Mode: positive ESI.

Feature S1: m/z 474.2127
ms2 = {283.1334: (100, "C18H19O3+"), 255.1380: (95, "C17H19O2+"), 213.1276: (74, "C15H17O+"), 241.1222: (63, "C16H17O2+"), 185.1328: (53, "C14H17+"), 237.1275: (50, "C17H17O+"), 414.2999: 48, 339.2683: 48, 265.1226: (44, "C18H17O2+"), 196.0611: (39, "C9H10NO4+"), 89.0607: (38, "C4H9O2+"), 100.1127: (37, "C6H14N+"), 325.1431: 32, 346.1429: (28, "C19H22O6+•"), 209.1337: (28, "C16H17+"), 376.2601: 28, 447.2412: 28, 239.1074: (27, "C16H15O2+"), 321.2574: 26, 168.0659: (26, "C8H10NO3+"), 211.1120: (25, "C15H15O+"), 76.0402: (25, "C2H6NO2+"), 336.1604: (24, "C21H22NO3+"), 133.1018: (24, "C10H13+"), 159.1166: (22, "C12H15+"), 318.1480: (21, "C18H22O5+•"), 133.0864: (21, "C6H13O3+"), 101.0605: (21, "C5H9O2+")}
What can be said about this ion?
Likely formula C25H31NO8 ([M+H]+, ion C25H32NO8+). Estimated probability 0.89. It comes off at 12.2 min.
Ranked candidates for C25H31NO8 [M+H]+: CC=C(C=C(C)C=C(C)C=CC=C(C)C(=O)C12OC1C(O)(CCOC(C)=O)NC2=O)C(=O)OC (in silico) 0.10; other 0.90

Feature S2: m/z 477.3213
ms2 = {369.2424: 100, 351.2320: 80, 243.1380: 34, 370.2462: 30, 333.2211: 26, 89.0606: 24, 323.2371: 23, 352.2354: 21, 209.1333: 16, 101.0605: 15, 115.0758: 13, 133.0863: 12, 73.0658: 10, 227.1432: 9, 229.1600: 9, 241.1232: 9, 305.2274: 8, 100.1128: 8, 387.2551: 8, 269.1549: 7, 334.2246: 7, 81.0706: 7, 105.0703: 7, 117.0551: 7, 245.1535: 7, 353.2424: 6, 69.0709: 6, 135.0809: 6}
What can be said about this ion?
Likely formula C28H44O6 ([M+H]+, ion C28H45O6+). Some main peaks are unassigned, so the spectrum may be mixed. It comes off at 12.2 min.

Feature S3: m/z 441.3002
ms2 = {209.1329: (100, "C16H17+"), 333.2215: 73, 351.2317: (62, "C24H31O2+ (C4H10O2 lost)"), 353.2476: (26, "C24H33O2+ (C4H8O2 lost)"), 87.0448: (26, "C4H7O2+"), 369.2431: (22, "C24H33O3+ (C4H8O lost)"), 227.1435: (19, "C16H19O+"), 334.2255: 18, 101.0606: (18, "C5H9O2+"), 389.2833: 18, 311.2014: (18, "C21H27O2+"), 115.0761: (17, "C6H11O2+"), 352.2359: 17, 335.2395: (17, "C24H31O+"), 210.1367: 16, 315.2123: 16, 441.3002: (14, "C28H41O4+ precursor"), 95.0863: (14, "C7H11+"), 127.0759: (13, "C7H11O2+"), 73.0657: (13, "C4H9O+"), 355.2627: 13, 119.0860: (12, "C9H11+"), 81.0708: (12, "C6H9+"), 245.1534: (12, "C16H21O2+"), 93.0706: (11, "C7H9+"), 59.0501: (11, "C3H7O+"), 199.1482: (10, "C15H19+"), 157.1015: (10, "C12H13+")}
What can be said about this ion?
Best ion formula, uncertain: C28H41O4+. Estimated probability 0.52. It comes off at 12.2 min.

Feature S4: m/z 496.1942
ms2 = {355.2630: 100, 337.1410: (96, "C19H22NaO4+"), 369.2425: 96, 227.0835: 72, 351.2318: 70, 370.2460: 53, 352.2361: 38, 87.0449: (35, "C4H7O2+"), 353.2464: 30, 335.2374: 28, 356.2668: 28, 333.2214: 26, 345.2054: 20, 334.2253: 20, 338.1456: 19, 311.1628: (19, "C18H24NaO3+"), 105.0703: (17, "C8H9+"), 209.1332: (17, "C16H17+"), 496.1975: (16, "C25H31NNaO8+ precursor"), 89.0604: (16, "C4H9O2+"), 115.0756: (15, "C6H11O2+"), 371.2544: 15, 354.2496: 15, 441.2995: 14, 436.1732: (14, "C23H27NNaO6+ (C2H4O2 lost)"), 182.0431: (14, "C6H9NNaO4+"), 387.2538: 14, 135.0811: (13, "C9H11O+")}
Annotation?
Likely formula C25H31NO8 ([M+Na]+, ion C25H31NNaO8+). Another ion of the same compound would help confirm this. Estimated probability 0.84. It comes off at 12.2 min.

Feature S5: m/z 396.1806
ms2 = {185.1329: (100, "C14H17+"), 263.1065: (62, "C18H15O2+"), 336.1594: (57, "C21H22NO3+ (C2H4O2 lost)"), 377.2626: 53, 239.1062: 51, 318.1494: (51, "C21H20NO2+ (C2H6O3 lost)"), 211.1120: (50, "C15H15O+"), 213.1277: (41, "C15H17O+"), 253.1225: (27, "C17H17O2+"), 170.0450: (26, "C7H8NO4+"), 308.1639: 25, 100.1128: (25, "C6H14N+"), 251.1065: (22, "C17H15O2+"), 346.1443: (20, "C22H20NO3+ (CH6O2 lost)"), 364.1534: 20, 115.0757: (20, "C6H11O2+"), 279.1014: (20, "C18H15O3+"), 378.2661: 19, 235.1123: (19, "C17H15O+"), 281.1163: 17, 290.1539: (16, "C20H20NO+"), 84.0452: (15, "C4H6NO+"), 105.0704: (15, "C8H9+"), 212.1173: 14, 264.1106: 14, 225.1278: (14, "C16H17O+"), 265.1212: 13, 186.1359: 13}
Identity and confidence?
Likely formula C23H25NO5 ([M+H]+, ion C23H26NO5+). Estimated probability 0.82. It comes off at 12.2 min.

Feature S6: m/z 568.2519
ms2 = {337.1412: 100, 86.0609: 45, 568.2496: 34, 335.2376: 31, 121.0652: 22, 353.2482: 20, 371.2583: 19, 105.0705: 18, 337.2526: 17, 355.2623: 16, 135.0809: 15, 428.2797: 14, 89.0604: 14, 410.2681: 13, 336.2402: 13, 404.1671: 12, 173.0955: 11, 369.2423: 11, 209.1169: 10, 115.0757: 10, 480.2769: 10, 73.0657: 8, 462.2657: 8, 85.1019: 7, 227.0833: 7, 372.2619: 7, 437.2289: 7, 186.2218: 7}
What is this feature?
By mass alone: 135.0809 C9H11O+, 121.0652 C8H9O+, 115.0757 C6H11O2+, 105.0705 C8H9+, 89.0604 C4H9O2+, 86.0609 C4H8NO+, 85.1019 C6H13+, 73.0657 C4H9O+. No confident formula. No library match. It comes off at 12.2 min.

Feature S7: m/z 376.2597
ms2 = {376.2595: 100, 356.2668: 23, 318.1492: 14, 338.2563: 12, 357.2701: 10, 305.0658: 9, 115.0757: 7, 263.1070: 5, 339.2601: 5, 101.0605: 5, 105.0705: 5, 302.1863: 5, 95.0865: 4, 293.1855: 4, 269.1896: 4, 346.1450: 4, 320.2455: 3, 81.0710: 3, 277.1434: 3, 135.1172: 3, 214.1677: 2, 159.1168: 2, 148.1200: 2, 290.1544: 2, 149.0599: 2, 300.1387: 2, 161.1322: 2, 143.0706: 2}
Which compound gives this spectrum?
Best ion formula, uncertain: C21H34N3O3+. A better scan would help confirm this. It comes off at 12.2 min.

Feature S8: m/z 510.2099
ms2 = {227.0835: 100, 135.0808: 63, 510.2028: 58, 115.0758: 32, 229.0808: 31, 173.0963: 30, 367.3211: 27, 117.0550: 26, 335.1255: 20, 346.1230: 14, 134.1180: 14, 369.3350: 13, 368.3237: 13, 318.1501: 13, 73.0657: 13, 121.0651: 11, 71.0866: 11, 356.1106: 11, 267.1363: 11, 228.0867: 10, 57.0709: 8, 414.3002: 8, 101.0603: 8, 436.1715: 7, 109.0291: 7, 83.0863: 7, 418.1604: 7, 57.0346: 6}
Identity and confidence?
By mass alone: 135.0808 C9H11O+, 134.1180 C6H16NO2+, 121.0651 C8H9O+, 117.0550 C5H9O3+, 115.0758 C6H11O2+, 109.0291 C6H5O2+, 101.0603 C5H9O2+, 83.0863 C6H11+, 73.0657 C4H9O+. Ranked ion formulas (unconfirmed): C21H37NO11P+ (score 0.31, explains 76%). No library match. It comes off at 12.2 min.

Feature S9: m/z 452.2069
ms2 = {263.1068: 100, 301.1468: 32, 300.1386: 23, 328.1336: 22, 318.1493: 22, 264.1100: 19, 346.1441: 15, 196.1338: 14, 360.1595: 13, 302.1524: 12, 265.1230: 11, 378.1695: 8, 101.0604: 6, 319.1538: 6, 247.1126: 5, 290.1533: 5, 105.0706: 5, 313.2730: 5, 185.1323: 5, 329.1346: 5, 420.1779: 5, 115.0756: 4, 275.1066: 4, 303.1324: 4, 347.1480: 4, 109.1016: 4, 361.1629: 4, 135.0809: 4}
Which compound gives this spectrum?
By mass alone: 105.0706 C8H9+, 101.0604 C5H9O2+. No confident formula. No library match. It comes off at 12.2 min.

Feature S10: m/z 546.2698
ms2 = {227.0835: 100, 117.0550: (77, "C5H9O3+"), 135.0809: (34, "C9H11O+"), 180.0658: (34, "C9H10NO3+"), 319.0865: 21, 229.0805: 18, 100.1129: (17, "C6H14N+"), 173.0963: (16, "C12H13O+"), 228.0869: 12, 209.0731: 11, 115.0758: (9, "C6H11O2+"), 321.0837: 9, 196.0613: (9, "C9H10NO4+"), 251.1277: (9, "C14H19O4+"), 209.1166: 8, 213.1277: (8, "C15H17O+"), 187.0972: (8, "C9H15O4+"), 86.0608: (8, "C4H8NO+"), 318.1506: 7, 159.1169: (7, "C12H15+"), 185.1330: (7, "C14H17+"), 378.1686: 7, 101.0604: (6, "C5H9O2+"), 321.1721: (6, "C18H25O5+"), 89.0607: (6, "C4H9O2+"), 239.1068: (5, "C16H15O2+"), 211.1121: (5, "C15H15O+"), 127.0760: (5, "C7H11O2+")}
Which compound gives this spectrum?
Best ion formula, uncertain: C29H40NO9+. Estimated probability 0.59. It comes off at 12.2 min.

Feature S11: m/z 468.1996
ms2 = {337.1411: (100, "C19H22NaO4+"), 338.1445: 23, 265.1224: (16, "C18H17O2+"), 154.0476: (14, "C5H9NNaO3+"), 263.1067: (11, "C18H15O2+"), 311.1617: (10, "C18H24NaO3+"), 336.1599: 8, 318.1497: (8, "C21H20NO2+"), 185.1330: (7, "C14H17+"), 237.1274: (6, "C17H17O+"), 355.2622: 5, 346.1437: 4, 293.1518: (4, "C18H22NaO2+"), 239.1065: (4, "C16H15O2+"), 213.1276: 4, 339.1469: 4, 211.1123: 3, 281.1173: 3, 328.1337: 3, 253.1225: 3, 364.1534: 3, 468.1961: (3, "C24H31NNaO7+ precursor"), 313.1425: 3}
Identity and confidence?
Likely formula C24H31NO7 ([M+Na]+, ion C24H31NNaO7+). Estimated probability 0.84. It comes off at 12.2 min.

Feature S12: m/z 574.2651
ms2 = {185.1329: (100, "C14H17+"), 213.1276: (69, "C15H17O+"), 196.0610: (60, "C9H10NO4+"), 101.0605: (50, "C5H9O2+"), 336.1599: (47, "C21H22NO3+"), 318.1495: (45, "C21H20NO2+"), 346.1444: 42, 364.1546: (39, "C22H22NO4+"), 239.1074: (38, "C16H15O2+"), 211.1123: (32, "C15H15O+"), 115.0759: (29, "C6H11O2+"), 241.1223: (26, "C16H17O2+"), 378.1707: (26, "C23H24NO4+"), 245.1532: 25, 265.1229: (23, "C18H17O2+"), 117.0552: (23, "C5H9O3+"), 325.1441: (23, "C20H21O4+"), 263.1073: (22, "C18H15O2+"), 100.1129: (21, "C6H14N+"), 170.0450: (21, "C7H8NO4+"), 135.0808: (18, "C9H11O+"), 73.0659: (18, "C4H9O+"), 186.1372: 17, 319.1317: 16, 300.1388: (16, "C21H18NO+"), 379.1513: 15, 334.1428: (15, "C18H22O6+•"), 154.0497: (15, "C7H8NO3+")}
What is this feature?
Likely formula C30H39NO10 ([M+H]+, ion C30H40NO10+). Estimated probability 0.80. It comes off at 12.3 min.

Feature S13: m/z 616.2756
ms2 = {318.1489: (100, "C21H20NO2+"), 211.1113: 59, 101.0605: (53, "C5H9O2+"), 336.1604: (52, "C21H22NO3+"), 239.1061: 50, 213.1276: (47, "C15H17O+"), 115.0760: (39, "C6H11O2+"), 319.1335: (38, "C21H19O3+"), 73.0658: (33, "C4H9O+"), 346.1451: (32, "C22H20NO3+"), 364.1548: (31, "C22H22NO4+"), 156.0809: (28, "C11H10N+"), 143.0705: (27, "C7H11O3+"), 185.1329: (26, "C14H17+"), 556.3577: 25, 378.1671: (25, "C20H26O7+•"), 134.0966: (21, "C9H12N+"), 275.1426: 21, 241.1220: 21, 135.0814: (18, "C9H11O+"), 183.1167: (17, "C14H15+"), 89.0605: (16, "C4H9O2+"), 117.0546: (16, "C5H9O3+"), 87.0448: (14, "C4H7O2+"), 100.1129: (10, "C6H14N+"), 212.1176: 10, 95.0861: (10, "C7H11+"), 320.1315: 10}
Which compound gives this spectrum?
Likely formula C32H41NO11 ([M+H]+, ion C32H42NO11+). Estimated probability 0.81. It comes off at 12.3 min.

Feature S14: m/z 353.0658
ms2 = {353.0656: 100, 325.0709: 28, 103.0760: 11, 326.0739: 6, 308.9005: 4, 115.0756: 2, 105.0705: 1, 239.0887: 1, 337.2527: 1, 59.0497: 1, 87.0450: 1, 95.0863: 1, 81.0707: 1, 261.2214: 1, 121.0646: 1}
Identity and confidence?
By mass alone: 115.0756 C6H11O2+, 103.0760 C5H11O2+. Ranked ion formulas (unconfirmed): C19H13O7+ (score 0.78, explains 65%). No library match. It comes off at 12.3 min.

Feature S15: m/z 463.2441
ms2 = {283.1330: (100, "C18H19O3+"), 255.1380: (98, "C17H19O2+"), 241.1220: 37, 213.1276: (31, "C15H17O+"), 237.1274: (30, "C17H17O+"), 209.1330: (25, "C16H17+"), 284.1360: 22, 256.1414: 20, 265.1224: 19, 315.1592: (17, "C19H23O4+"), 227.1431: (16, "C16H19O+"), 140.0343: (16, "C6H6NO3+"), 133.1015: (16, "C10H13+"), 151.0755: (14, "C9H11O2+"), 132.0659: (11, "C5H10NO3+"), 90.0559: (11, "C3H8NO2+"), 202.0994: (10, "C13H14O2+•"), 273.1487: (10, "C17H21O3+"), 185.1327: (8, "C14H17+"), 215.1070: (8, "C14H15O2+"), 254.1538: (8, "C17H20NO+"), 55.0190: (8, "C3H3O+"), 72.0454: (8, "C3H6NO+"), 185.0974: (8, "C13H13O+"), 115.0758: (8, "C6H11O2+"), 301.1418: (7, "C13H21N2O6+"), 187.1488: (7, "C14H19+"), 214.1309: 7}
Which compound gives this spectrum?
Best ion formula, uncertain: C24H35N2O7+. Estimated probability 0.56. It comes off at 12.3 min.

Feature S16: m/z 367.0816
ms2 = {367.0812: (100, "C20H15O7+ precursor"), 339.0864: (12, "C19H15O6+ (CO lost)"), 340.0895: 2, 324.0642: 1}
What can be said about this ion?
Best ion formula, uncertain: C20H15O7+. Estimated probability 0.61. It comes off at 12.3 min.
Ranked candidates for C20H14O7 [M+H]+: 6,8-O-Dimethylversicolorin A, COc1cc(OC)c2c(c1)C(=O)c1cc3c(c(O)c1C2=O)C1C=COC1O3 0.23; 6-deoxybikaverin, COC1=CC(=O)c2c(cc3oc4cc(OC)cc(C)c4c(=O)c3c2O)C1=O 0.06; other 0.71

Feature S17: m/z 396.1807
ms2 = {115.0758: (100, "C6H11O2+"), 377.2626: 73, 336.1595: (36, "C21H22NO3+ (C2H4O2 lost)"), 318.1492: (31, "C21H20NO2+ (C2H6O3 lost)"), 185.1328: (28, "C14H17+"), 86.0972: (28, "C5H12N+"), 211.1119: (26, "C15H15O+"), 378.2654: 23, 263.1068: (23, "C18H15O2+"), 132.1024: (22, "C6H14NO2+"), 128.1075: (21, "C7H14NO+"), 239.1067: (20, "C16H15O2+"), 213.1276: (18, "C15H17O+"), 163.0755: (16, "C10H11O2+"), 253.1220: 15, 280.2272: 13, 308.1642: 13, 170.0449: (12, "C7H8NO4+"), 364.1544: (12, "C22H22NO4+ (CH4O lost)"), 73.0659: (11, "C4H9O+"), 265.1219: 11, 281.1172: (11, "C18H17O3+"), 338.1378: 10, 105.0706: (10, "C8H9+"), 124.0397: (10, "C6H6NO2+"), 346.1449: (10, "C22H20NO3+ (CH6O2 lost)"), 237.1278: (9, "C17H17O+"), 251.1071: (9, "C17H15O2+")}
Best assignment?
Best ion formula, uncertain: C23H26NO5+. Estimated probability 0.82. It comes off at 12.4 min.

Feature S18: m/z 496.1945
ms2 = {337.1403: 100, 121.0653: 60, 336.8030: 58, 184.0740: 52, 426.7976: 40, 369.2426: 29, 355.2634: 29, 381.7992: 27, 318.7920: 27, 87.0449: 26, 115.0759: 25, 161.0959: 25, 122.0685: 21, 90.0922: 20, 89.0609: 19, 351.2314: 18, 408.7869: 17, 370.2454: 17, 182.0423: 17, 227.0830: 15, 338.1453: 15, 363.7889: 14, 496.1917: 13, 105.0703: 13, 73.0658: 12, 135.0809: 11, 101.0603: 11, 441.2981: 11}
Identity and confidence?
By mass alone: 135.0809 C9H11O+, 121.0653 C8H9O+, 115.0759 C6H11O2+, 105.0703 C8H9+, 101.0603 C5H9O2+, 90.0922 C4H12NO+, 87.0449 C4H7O2+, 73.0658 C4H9O+. No confident formula. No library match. It comes off at 12.4 min.

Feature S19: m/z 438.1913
ms2 = {367.3001: 100, 318.1491: (69, "C21H20NO2+"), 385.2704: 49, 300.1382: (46, "C21H18NO+"), 346.1437: (43, "C22H20NO3+ (C3H8O3 lost)"), 263.1069: (35, "C18H15O2+"), 368.3037: 32, 301.1467: (28, "C21H19NO+•"), 328.1341: (27, "C22H18NO2+"), 87.0448: (25, "C4H7O2+"), 115.0757: (25, "C6H11O2+"), 378.1694: 22, 101.0603: (18, "C5H9O2+"), 302.1544: (17, "C21H20NO+"), 386.2770: 16, 319.1532: 16, 247.1125: (16, "C18H15O+"), 347.1480: 15, 385.3127: 15, 89.0607: 14, 105.0708: (13, "C8H9+"), 152.0346: (13, "C7H6NO3+"), 117.0551: (13, "C5H9O3+"), 265.1210: 12, 264.1107: 12, 290.1552: (12, "C20H20NO+"), 369.3157: 12, 71.0866: (11, "C5H11+")}
Best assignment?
Likely formula C25H27NO6 ([M+H]+, ion C25H28NO6+). Estimated probability 0.71. It comes off at 12.4 min.

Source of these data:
Organism: Fusarium fujikuroi
MS platform: Q Exactive
Study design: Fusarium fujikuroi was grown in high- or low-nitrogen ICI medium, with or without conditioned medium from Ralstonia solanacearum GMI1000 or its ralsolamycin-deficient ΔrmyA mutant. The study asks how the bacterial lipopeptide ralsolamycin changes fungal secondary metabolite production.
Medium: low-nitrogen ICI medium (6 mM NH4NO3)
Treatment: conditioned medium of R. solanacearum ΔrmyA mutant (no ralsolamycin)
Material: culture extract
Study: Fusarium
MassIVE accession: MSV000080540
